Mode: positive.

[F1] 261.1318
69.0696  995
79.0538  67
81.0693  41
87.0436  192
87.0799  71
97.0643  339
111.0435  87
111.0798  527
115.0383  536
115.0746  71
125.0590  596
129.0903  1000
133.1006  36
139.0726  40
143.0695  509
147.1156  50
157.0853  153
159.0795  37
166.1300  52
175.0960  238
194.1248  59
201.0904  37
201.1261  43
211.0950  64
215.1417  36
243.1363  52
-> C12H21O6+; most likely C12H20O6 as [M+H]+. No structure assigned. Estimated probability 0.84. It comes off at 421 s.
Annotated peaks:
69.0696 C5H9+
79.0538 C6H7+
81.0693 C6H9+
87.0436 C4H7O2+
87.0799 C5H11O+
97.0643 C6H9O+
111.0435 C6H7O2+
111.0798 C7H11O+
115.0383 C5H7O3+
115.0746 C6H11O2+
125.0590 C7H9O2+
129.0903 C7H13O2+
143.0695 C7H11O3+
147.1156 C11H15+
157.0853 C8H13O3+
175.0960 C8H15O4+
211.0950 C11H15O4+

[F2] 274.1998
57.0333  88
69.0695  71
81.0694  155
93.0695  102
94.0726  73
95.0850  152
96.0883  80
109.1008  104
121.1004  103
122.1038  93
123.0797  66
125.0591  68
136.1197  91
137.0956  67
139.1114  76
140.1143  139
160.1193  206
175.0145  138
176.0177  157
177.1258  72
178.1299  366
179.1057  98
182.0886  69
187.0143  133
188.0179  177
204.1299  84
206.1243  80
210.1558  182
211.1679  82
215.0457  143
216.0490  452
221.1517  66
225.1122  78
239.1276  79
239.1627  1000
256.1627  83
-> C14H28NO4+; most likely C14H24O4 as [M+NH4]+. No structure assigned. It comes off at 408 s.

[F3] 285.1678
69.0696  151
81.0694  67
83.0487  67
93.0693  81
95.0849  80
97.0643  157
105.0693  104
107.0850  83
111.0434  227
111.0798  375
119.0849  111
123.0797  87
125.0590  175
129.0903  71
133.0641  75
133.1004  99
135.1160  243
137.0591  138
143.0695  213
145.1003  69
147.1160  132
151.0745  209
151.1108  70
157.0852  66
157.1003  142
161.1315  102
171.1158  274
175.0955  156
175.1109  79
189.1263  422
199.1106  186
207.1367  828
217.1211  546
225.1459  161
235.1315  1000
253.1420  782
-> Tentatively the lipid FA 14:3;O3 methyl ester (C15H24O5, [M+H]+). Estimated probability 0.53. It comes off at 433 s.
Annotated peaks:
69.0696 C5H9+
81.0694 C6H9+
83.0487 C5H7O+
93.0693 C7H9+
95.0849 C7H11+
97.0643 C6H9O+
105.0693 C8H9+
107.0850 C8H11+
111.0434 C6H7O2+
111.0798 C7H11O+
119.0849 C9H11+
123.0797 C8H11O+
125.0590 C7H9O2+
129.0903 C7H13O2+
133.0641 C9H9O+
133.1004 C10H13+
135.1160 C10H15+
137.0591 C8H9O2+
143.0695 C7H11O3+
145.1003 C11H13+
147.1160 C11H15+
151.0745 C9H11O2+
151.1108 C10H15O+
157.0852 C8H13O3+
157.1003 C12H13+
161.1315 C12H17+
171.1158 C13H15+
175.0955 C8H15O4+
175.1109 C12H15O+
189.1263 C13H17O+
199.1106 C14H15O+
207.1367 C13H19O2+
217.1211 C14H17O2+
235.1315 C14H19O3+
253.1420 C14H21O4+

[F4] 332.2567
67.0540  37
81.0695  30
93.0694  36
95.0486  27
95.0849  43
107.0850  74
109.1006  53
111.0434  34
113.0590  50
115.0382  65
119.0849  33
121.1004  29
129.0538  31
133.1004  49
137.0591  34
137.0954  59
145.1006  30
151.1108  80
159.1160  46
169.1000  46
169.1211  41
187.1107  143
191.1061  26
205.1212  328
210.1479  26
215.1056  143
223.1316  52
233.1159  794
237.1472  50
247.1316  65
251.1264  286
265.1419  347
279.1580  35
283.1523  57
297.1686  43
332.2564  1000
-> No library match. No formula scored well. Fragments with one fitting formula: 169.1211 C10H17O2+, 159.1160 C12H15+, 151.1108 C10H15O+, 137.0954 C9H13O+, 133.1004 C10H13+, 115.0382 C5H7O3+, 113.0590 C6H9O2+, 109.1006 C8H13+, 107.0850 C8H11+, 95.0849 C7H11+. It comes off at 430 s.

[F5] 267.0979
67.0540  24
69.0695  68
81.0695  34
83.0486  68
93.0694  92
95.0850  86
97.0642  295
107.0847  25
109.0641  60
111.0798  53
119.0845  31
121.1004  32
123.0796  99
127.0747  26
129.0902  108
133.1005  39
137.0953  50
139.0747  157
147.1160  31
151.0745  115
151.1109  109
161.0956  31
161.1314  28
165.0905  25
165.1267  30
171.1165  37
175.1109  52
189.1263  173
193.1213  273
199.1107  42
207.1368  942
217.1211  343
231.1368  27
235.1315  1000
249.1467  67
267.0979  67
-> Tentative composition C12H20KO4+. Another ion of the same compound would help confirm this. Some main peaks are unassigned, so the spectrum may be mixed. It comes off at 435 s.

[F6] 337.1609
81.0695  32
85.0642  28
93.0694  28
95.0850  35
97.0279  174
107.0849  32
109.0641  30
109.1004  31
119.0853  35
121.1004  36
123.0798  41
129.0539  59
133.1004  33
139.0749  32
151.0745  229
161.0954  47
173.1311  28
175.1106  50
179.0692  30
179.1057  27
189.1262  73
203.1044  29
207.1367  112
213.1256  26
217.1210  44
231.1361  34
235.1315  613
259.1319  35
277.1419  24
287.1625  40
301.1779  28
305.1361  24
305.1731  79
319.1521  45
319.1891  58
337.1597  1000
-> C16H26NaO6+; most likely C16H26O6 as [M+Na]+. No structure assigned. Another ion of the same compound would help confirm this. Estimated probability 0.87. It comes off at 431 s.
Annotated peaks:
81.0695 C6H9+
85.0642 C5H9O+
93.0694 C7H9+
95.0850 C7H11+
97.0279 C5H5O2+
107.0849 C8H11+
109.0641 C7H9O+
109.1004 C8H13+
119.0853 C9H11+
123.0798 C8H11O+
129.0539 C6H9O3+
133.1004 C10H13+
139.0749 C8H11O2+
151.0745 C9H11O2+
161.0954 C11H13O+
173.1311 C13H17+
175.1106 C12H15O+
179.0692 C10H11O3+
179.1057 C11H15O2+
189.1262 C13H17O+
207.1367 C13H19O2+
213.1256 C15H17O+
217.1210 C14H17O2+
231.1361 C15H19O2+
235.1315 C14H19O3+
259.1319 C16H19O3+
337.1597 precursor

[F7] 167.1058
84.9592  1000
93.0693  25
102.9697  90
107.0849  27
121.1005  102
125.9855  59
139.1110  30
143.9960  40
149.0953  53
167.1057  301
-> Tentative composition C10H15O2+. Some main peaks are unassigned, so the spectrum may be mixed. It comes off at 424 s.

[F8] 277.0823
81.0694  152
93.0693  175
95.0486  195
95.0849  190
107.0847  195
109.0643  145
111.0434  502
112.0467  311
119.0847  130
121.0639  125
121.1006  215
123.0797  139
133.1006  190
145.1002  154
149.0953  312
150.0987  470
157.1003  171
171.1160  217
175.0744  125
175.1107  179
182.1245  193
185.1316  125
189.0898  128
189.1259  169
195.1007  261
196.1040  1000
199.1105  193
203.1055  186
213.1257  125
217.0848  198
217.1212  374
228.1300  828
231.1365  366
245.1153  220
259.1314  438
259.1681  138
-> Tentative composition C13H18KO4+. Another ion of the same compound would help confirm this. It comes off at 422 s.

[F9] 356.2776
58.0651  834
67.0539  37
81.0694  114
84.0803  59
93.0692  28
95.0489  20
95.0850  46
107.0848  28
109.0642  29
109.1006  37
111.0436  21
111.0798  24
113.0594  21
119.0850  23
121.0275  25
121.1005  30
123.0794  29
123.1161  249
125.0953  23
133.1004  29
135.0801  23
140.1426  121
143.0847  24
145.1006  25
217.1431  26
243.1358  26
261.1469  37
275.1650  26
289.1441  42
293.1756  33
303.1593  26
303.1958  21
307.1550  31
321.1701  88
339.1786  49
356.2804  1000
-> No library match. Tentative formulas, best first: C20H38NO4+ 0.64. If C20H38NO4+: peaks explained: 123.1161 C9H15+, 109.1006 C8H13+, 95.0850 C7H11+, 81.0694 C6H9+, 67.0539 C5H7+. It comes off at 441 s.

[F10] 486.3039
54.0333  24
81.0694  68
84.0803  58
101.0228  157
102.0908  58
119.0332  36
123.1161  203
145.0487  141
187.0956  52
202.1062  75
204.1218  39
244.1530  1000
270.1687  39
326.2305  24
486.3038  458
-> Tentative composition C25H44NO8+. Estimated probability 0.73. It comes off at 427 s.
Annotated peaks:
81.0694 C6H9+
84.0803 C5H10N+
101.0228 C4H5O3+
102.0908 C5H12NO+
123.1161 C9H15+
145.0487 C6H9O4+
187.0956 C9H15O4+
202.1062 C9H16NO4+
244.1530 C12H22NO4+
486.3038 precursor
Chance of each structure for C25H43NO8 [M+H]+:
CC(C)OC(=O)CCC(=O)OCCN1C(C)(C)CC(OC(=O)CCC(=O)OC(C)C)CC1(C)C (in silico) 11%
other 89%

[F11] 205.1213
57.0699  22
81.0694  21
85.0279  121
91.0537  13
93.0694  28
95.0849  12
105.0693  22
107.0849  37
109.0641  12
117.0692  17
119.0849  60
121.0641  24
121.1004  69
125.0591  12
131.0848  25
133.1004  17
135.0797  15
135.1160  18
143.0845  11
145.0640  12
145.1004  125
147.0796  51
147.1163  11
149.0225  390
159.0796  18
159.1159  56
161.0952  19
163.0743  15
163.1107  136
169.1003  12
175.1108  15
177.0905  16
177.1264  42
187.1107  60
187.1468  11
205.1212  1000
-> The ion is C13H17O2+. Estimated probability 0.99. It comes off at 438 s.
Annotated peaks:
57.0699 C4H9+
81.0694 C6H9+
85.0279 C4H5O2+
93.0694 C7H9+
105.0693 C8H9+
107.0849 C8H11+
117.0692 C9H9+
119.0849 C9H11+
121.0641 C8H9O+
131.0848 C10H11+
133.1004 C10H13+
135.1160 C10H15+
145.1004 C11H13+
147.0796 C10H11O+
159.0796 C11H11O+
159.1159 C12H15+
161.0952 C11H13O+
163.1107 C11H15O+
177.0905 C11H13O2+
177.1264 C12H17O+
187.1107 C13H15O+
205.1212 precursor

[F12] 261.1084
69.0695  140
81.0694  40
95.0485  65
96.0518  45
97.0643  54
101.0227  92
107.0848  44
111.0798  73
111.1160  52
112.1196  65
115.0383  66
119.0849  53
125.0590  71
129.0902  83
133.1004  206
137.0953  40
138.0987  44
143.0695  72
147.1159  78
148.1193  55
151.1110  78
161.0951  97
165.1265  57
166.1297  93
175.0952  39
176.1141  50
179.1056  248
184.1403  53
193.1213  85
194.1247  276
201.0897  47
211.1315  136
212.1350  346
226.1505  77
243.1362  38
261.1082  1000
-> C13H18NaO4+; most likely C13H18O4 as [M+Na]+. No structure assigned. Estimated probability 0.87. It comes off at 418 s.
Annotated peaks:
69.0695 C5H9+
81.0694 C6H9+
95.0485 C6H7O+
97.0643 C6H9O+
101.0227 C4H5O3+
107.0848 C8H11+
111.0798 C7H11O+
111.1160 C8H15+
115.0383 C5H7O3+
119.0849 C9H11+
125.0590 C7H9O2+
129.0902 C7H13O2+
133.1004 C10H13+
137.0953 C9H13O+
143.0695 C7H11O3+
147.1159 C11H15+
151.1110 C10H15O+
161.0951 C11H13O+
165.1265 C11H17O+
175.0952 C8H15O4+
179.1056 C11H15O2+
193.1213 C12H17O2+
201.0897 C13H13O2+
261.1082 precursor

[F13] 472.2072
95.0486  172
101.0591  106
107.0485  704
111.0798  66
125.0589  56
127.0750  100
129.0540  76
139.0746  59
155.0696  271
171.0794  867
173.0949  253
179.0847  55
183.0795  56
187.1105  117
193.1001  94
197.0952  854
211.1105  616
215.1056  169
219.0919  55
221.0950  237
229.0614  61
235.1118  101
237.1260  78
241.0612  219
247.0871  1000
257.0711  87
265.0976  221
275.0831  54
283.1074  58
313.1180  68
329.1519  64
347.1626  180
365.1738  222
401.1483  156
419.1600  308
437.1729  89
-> Tentative composition C23H35ClNO7+. Estimated probability 0.65. It comes off at 414 s.
Annotated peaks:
95.0486 C6H7O+
101.0591 C5H9O2+
107.0485 C7H7O+
111.0798 C7H11O+
125.0589 C7H9O2+
127.0750 C7H11O2+
129.0540 C6H9O3+
139.0746 C8H11O2+
155.0696 C8H11O3+
171.0794 C12H11O+
173.0949 C12H13O+
179.0847 C14H11+
183.0795 C13H11O+
187.1105 C13H15O+
193.1001 C15H13+
197.0952 C14H13O+
211.1105 C15H15O+
215.1056 C14H15O2+
219.0919 C14H16Cl+
221.0950 C16H13O+
229.0614 C11H14ClO3+
235.1118 C14H18ClN+•
237.1260 C17H17O+
241.0612 C12H14ClO3+
247.0871 C15H16ClO+
257.0711 C16H14ClO+
265.0976 C15H18ClO2+
283.1074 C15H20ClO3+
313.1180 C16H22ClO4+
347.1626 C20H26ClNO2+•
365.1738 C20H28ClNO3+•
401.1483 C23H26ClO4+
419.1600 C23H28ClO5+

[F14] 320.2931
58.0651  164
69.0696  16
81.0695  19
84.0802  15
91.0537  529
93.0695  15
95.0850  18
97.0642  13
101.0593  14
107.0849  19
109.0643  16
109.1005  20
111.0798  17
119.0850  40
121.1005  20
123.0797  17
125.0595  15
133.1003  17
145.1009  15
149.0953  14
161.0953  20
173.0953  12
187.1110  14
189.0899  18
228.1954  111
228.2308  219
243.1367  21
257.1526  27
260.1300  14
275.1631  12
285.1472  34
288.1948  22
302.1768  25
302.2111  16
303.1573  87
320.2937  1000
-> C21H38NO+; most likely C21H38NO as [M]+. No structure assigned. Likely class: Benzene and substituted derivatives. Estimated probability 0.91. It comes off at 437 s.
Annotated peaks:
58.0651 C3H8N+
91.0537 C7H7+
119.0850 C9H11+
228.2308 C14H30NO+
320.2937 precursor
Chance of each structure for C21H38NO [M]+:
benzyl-(12-hydroxydodecyl)-dimethylazanium, C[N+](C)(CCCCCCCCCCCCO)Cc1ccccc1 27%
benzyl-(2-hydroxydodecyl)-dimethylazanium, CCCCCCCCCCC(O)C[N+](C)(C)Cc1ccccc1 4%
other 69%

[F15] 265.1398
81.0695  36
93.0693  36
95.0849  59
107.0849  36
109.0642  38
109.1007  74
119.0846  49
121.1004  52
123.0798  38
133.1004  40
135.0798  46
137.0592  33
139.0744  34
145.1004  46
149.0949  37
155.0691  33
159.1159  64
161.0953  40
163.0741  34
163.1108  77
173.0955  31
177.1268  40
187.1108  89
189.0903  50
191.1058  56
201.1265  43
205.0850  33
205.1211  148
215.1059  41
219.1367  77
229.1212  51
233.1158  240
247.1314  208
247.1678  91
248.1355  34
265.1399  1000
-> C13H22NaO4+; most likely C13H22O4 as [M+Na]+. No structure assigned. Another ion of the same compound would help confirm this. Estimated probability 0.84. It comes off at 429 s.
Annotated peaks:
81.0695 C6H9+
93.0693 C7H9+
95.0849 C7H11+
107.0849 C8H11+
109.0642 C7H9O+
109.1007 C8H13+
119.0846 C9H11+
123.0798 C8H11O+
133.1004 C10H13+
135.0798 C9H11O+
137.0592 C8H9O2+
139.0744 C8H11O2+
145.1004 C11H13+
149.0949 C10H13O+
155.0691 C8H11O3+
159.1159 C12H15+
161.0953 C11H13O+
163.0741 C10H11O2+
163.1108 C11H15O+
173.0955 C12H13O+
177.1268 C12H17O+
187.1108 C13H15O+
191.1058 C12H15O2+
205.1211 C13H17O2+
265.1399 precursor

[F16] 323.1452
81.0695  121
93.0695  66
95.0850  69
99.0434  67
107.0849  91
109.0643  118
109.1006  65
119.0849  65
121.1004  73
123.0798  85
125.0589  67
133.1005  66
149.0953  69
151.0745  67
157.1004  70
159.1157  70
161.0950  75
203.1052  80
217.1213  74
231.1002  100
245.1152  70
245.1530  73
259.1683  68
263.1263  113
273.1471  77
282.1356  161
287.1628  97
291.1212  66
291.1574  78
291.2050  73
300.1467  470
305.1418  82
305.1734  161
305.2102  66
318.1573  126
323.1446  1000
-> The ion is C15H24NaO6+. Another ion of the same compound would help confirm this. Estimated probability 0.92. It comes off at 413 s.
Annotated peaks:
81.0695 C6H9+
93.0695 C7H9+
95.0850 C7H11+
99.0434 C5H7O2+
107.0849 C8H11+
109.0643 C7H9O+
109.1006 C8H13+
119.0849 C9H11+
123.0798 C8H11O+
125.0589 C7H9O2+
133.1005 C10H13+
149.0953 C10H13O+
151.0745 C9H11O2+
157.1004 C12H13+
159.1157 C12H15+
161.0950 C11H13O+
203.1052 C13H15O2+
217.1213 C14H17O2+
231.1002 C14H15O3+
245.1152 C15H17O3+
263.1263 C15H19O4+
323.1446 precursor

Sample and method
Listed for the study as a whole: environmental samples, Synechococcus
Acquired on: Q Exactive Plus
Preparation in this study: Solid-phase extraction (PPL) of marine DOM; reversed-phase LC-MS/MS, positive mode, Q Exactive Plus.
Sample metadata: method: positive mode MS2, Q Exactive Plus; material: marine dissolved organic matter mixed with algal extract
Data set: DOM Inter-Laboratory-LCMS-2021-Lab030
